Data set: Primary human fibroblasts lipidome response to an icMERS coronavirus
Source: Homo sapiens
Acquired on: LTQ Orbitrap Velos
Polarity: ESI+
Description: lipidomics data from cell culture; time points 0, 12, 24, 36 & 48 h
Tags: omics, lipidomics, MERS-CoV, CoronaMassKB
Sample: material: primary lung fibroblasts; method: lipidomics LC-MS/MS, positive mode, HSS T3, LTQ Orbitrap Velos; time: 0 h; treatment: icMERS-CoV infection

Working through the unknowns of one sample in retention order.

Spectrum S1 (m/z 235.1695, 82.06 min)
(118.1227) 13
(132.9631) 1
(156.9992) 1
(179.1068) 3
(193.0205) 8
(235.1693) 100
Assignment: Precursor loses C4H8 to 179.1068. No formula scored well. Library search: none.

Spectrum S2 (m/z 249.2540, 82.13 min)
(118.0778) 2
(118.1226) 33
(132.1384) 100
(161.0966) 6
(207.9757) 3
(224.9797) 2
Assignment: Low-mass fragments fit 132.1384 C7H18NO+, 118.1226 C6H16NO+. No formula scored well. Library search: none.

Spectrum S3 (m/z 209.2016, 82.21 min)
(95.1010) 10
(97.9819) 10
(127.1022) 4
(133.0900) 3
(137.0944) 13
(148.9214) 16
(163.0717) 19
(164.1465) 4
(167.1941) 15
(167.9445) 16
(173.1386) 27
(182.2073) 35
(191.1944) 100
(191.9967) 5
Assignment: The ion is C13H25N2+. A better scan would help confirm this. Some main peaks are unassigned, so the spectrum may be mixed.

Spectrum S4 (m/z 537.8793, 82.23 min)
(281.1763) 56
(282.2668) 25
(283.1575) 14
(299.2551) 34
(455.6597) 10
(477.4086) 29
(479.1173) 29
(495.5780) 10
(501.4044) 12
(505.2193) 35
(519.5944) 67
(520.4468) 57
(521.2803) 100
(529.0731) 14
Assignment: Reads as inorganic or metal-containing ion. A better scan would help confirm this. Estimated probability 0.78.

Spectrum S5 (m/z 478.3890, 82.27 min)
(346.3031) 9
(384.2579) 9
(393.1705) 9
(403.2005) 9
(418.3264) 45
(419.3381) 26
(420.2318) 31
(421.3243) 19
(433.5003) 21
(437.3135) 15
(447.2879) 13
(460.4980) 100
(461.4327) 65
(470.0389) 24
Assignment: Tentative composition C29H52NO4+. Some main peaks are unassigned, so the spectrum may be mixed.

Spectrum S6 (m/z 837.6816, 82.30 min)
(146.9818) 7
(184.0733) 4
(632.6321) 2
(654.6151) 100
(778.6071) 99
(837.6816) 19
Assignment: Likely the lipid SM 42:1;O2 (C47H95N2O6P, [M+Na]+). Estimated probability 0.80.
Peak formulas, by exact mass: 146.9818 C2H5NaO4P+; 654.6151 C42H81NNaO2+; 778.6071 C44H86NNaO6P+ (loss of C3H9N); 837.6816 C47H95N2NaO6P+ precursor

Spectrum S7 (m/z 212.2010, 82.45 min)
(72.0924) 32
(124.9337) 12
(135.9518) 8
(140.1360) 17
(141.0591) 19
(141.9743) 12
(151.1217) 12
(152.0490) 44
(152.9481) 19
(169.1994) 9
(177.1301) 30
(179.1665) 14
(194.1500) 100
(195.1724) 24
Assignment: Tentative composition C13H26NO+. Some main peaks are unassigned, so the spectrum may be mixed.

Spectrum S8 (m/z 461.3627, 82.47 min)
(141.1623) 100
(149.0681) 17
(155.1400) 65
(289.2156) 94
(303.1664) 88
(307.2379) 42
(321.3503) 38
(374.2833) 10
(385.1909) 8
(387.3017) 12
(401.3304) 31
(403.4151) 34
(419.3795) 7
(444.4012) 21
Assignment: Tentative composition C29H49O4+. Some main peaks are unassigned, so the spectrum may be mixed.

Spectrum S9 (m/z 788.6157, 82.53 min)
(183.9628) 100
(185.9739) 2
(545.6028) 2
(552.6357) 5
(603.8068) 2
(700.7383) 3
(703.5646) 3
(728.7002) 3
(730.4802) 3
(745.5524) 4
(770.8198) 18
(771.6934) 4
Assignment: Tentative composition C44H87NO8P+.

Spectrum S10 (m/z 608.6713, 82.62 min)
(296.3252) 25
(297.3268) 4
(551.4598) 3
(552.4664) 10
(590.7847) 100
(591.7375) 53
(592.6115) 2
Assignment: Tentative composition C41H86NO+. A better scan would help confirm this.

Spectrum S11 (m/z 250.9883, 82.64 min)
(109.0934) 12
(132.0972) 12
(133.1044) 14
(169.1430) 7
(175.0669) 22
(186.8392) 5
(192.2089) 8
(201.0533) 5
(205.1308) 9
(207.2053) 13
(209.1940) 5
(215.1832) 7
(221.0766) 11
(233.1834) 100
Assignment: Reads as inorganic or metal-containing ion. A better scan would help confirm this. Estimated probability 0.78.

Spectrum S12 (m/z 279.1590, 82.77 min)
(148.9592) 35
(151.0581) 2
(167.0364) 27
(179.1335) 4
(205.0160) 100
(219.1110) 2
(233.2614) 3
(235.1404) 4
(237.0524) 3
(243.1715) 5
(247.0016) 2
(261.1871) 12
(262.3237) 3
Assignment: The ion is C16H23O4+. A better scan would help confirm this. Some main peaks are unassigned, so the spectrum may be mixed.

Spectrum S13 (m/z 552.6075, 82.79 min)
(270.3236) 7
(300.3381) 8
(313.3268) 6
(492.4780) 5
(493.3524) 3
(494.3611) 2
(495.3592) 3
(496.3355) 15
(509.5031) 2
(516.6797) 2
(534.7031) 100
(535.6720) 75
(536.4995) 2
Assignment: Reads as inorganic or metal-containing ion. Estimated probability 0.80.

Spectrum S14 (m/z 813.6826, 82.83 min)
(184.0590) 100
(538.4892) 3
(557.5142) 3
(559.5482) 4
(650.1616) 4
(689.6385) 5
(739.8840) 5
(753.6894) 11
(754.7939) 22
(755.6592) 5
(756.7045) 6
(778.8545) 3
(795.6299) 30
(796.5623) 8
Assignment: Tentative composition C47H94N2O6P+. A better scan would help confirm this.

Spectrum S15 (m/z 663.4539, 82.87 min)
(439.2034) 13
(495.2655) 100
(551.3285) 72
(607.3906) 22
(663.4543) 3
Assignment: [M+H]+ of C42H63O4P, probably Tris(2,4-di-tert-butylphenyl)phosphate, CC(C)(C)c1ccc(OP(=O)(Oc2ccc(C(C)(C)C)cc2C(C)(C)C)Oc2ccc(C(C)(C)C)cc2C(C)(C)C)c(C(C)(C)C)c1. Likely class: Organic phosphoric acids and derivatives. Estimated probability 0.80.
Peak formulas, by exact mass: 439.2034 C26H32O4P+; 495.2655 C30H40O4P+; 551.3285 C34H48O4P+; 607.3906 C38H56O4P+ (loss of C4H8); 663.4543 C42H64O4P+ precursor
Candidates for C42H63O4P [M+H]+, with the chance of each: Tris(2,4-di-tert-butylphenyl)phosphate, CC(C)(C)c1ccc(OP(=O)(Oc2ccc(C(C)(C)C)cc2C(C)(C)C)Oc2ccc(C(C)(C)C)cc2C(C)(C)C)c(C(C)(C)C)c1 (80%); tris(3,5-ditert-butylphenyl) phosphate, CC(C)(C)c1cc(OP(=O)(Oc2cc(C(C)(C)C)cc(C(C)(C)C)c2)Oc2cc(C(C)(C)C)cc(C(C)(C)C)c2)cc(C(C)(C)C)c1 (4%); other (16%)

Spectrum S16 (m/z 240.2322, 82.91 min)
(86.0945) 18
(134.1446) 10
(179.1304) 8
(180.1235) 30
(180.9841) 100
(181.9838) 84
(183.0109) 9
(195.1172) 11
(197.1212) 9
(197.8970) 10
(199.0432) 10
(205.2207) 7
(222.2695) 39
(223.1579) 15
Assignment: Tentative composition C15H30NO+. Some main peaks are unassigned, so the spectrum may be mixed.

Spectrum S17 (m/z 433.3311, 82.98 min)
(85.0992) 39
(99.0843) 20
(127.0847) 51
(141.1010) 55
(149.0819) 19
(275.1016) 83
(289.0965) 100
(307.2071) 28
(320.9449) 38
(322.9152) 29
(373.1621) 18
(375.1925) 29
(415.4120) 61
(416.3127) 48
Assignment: Tentative composition C27H45O4+. A better scan would help confirm this. Some main peaks are unassigned, so the spectrum may be mixed.

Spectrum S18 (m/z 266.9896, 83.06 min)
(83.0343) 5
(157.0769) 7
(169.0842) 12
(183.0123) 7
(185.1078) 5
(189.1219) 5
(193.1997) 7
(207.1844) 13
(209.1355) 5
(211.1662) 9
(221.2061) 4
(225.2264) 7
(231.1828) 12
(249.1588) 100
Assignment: Reads as inorganic or metal-containing ion. A better scan would help confirm this. Estimated probability 0.78.

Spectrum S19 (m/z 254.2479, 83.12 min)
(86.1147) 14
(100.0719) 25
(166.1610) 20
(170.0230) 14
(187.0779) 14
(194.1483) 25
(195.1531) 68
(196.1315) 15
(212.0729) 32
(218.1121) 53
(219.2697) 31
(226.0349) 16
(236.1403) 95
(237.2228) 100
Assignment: Tentative composition C16H32NO+. Some main peaks are unassigned, so the spectrum may be mixed.

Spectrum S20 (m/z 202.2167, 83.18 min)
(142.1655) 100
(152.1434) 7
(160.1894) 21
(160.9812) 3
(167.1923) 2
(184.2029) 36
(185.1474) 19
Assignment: Tentative composition C12H28NO+. Some main peaks are unassigned, so the spectrum may be mixed.

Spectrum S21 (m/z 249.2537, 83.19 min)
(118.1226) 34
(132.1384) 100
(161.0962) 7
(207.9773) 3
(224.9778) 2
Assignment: Low-mass fragments fit 132.1384 C7H18NO+, 118.1226 C6H16NO+. No formula scored well. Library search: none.

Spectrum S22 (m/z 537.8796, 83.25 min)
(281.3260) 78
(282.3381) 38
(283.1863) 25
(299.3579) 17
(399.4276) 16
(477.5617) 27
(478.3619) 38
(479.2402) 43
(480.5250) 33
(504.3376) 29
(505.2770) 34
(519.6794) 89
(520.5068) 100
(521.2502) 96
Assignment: Reads as inorganic or metal-containing ion. A better scan would help confirm this. Estimated probability 0.78.

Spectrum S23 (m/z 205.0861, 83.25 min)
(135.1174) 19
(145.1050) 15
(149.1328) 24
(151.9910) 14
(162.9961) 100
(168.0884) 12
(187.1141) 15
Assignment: No formula scored well. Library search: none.

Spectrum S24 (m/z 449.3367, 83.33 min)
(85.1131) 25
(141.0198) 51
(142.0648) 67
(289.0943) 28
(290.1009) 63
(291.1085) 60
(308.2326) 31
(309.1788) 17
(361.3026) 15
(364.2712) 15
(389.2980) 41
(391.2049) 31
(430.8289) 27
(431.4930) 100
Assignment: Low-mass fragments fit 142.0648 C10H8N+. No formula scored well. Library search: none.

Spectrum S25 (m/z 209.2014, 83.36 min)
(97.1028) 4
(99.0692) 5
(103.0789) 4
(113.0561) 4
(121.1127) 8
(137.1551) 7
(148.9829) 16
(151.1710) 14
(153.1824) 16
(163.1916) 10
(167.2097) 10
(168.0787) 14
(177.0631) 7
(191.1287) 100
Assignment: The ion is C13H25N2+. A better scan would help confirm this. Some main peaks are unassigned, so the spectrum may be mixed.

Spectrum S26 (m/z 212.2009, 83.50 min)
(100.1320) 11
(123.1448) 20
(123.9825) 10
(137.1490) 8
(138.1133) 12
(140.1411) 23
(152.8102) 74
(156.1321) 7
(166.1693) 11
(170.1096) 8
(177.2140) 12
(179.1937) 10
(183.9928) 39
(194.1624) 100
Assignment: Tentative composition C13H26NO+. Some main peaks are unassigned, so the spectrum may be mixed.

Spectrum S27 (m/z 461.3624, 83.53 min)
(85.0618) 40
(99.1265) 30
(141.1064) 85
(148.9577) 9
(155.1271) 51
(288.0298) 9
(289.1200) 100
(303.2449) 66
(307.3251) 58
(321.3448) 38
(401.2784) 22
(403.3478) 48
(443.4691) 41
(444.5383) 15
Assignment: The ion is C29H49O4+. A better scan would help confirm this. Some main peaks are unassigned, so the spectrum may be mixed.

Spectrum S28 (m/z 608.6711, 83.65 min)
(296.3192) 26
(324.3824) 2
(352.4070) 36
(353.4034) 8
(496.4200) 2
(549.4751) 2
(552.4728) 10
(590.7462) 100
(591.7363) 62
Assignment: Tentative composition C41H86NO+. A better scan would help confirm this.

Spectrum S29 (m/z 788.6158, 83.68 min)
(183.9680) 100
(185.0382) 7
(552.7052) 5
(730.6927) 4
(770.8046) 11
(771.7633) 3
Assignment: Tentative composition C44H87NO8P+. Some main peaks are unassigned, so the spectrum may be mixed.
